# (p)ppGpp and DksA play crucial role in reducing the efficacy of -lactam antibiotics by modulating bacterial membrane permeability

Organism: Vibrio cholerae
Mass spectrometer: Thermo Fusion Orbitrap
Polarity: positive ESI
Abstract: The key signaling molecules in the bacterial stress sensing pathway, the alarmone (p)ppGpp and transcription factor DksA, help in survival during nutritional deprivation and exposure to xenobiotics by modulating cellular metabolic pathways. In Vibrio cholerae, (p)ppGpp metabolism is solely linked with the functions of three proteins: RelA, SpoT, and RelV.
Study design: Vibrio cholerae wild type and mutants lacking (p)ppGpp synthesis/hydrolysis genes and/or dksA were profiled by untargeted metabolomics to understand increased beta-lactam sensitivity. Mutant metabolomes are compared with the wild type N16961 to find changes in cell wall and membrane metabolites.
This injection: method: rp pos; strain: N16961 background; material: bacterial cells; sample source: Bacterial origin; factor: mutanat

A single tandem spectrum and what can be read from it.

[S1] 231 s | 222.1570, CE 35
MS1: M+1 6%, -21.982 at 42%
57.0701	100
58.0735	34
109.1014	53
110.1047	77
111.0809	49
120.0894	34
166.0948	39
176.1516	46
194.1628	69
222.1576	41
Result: Composition C14H21O2+; not identified further. What was isolated is the M+1 isotope of that ion.
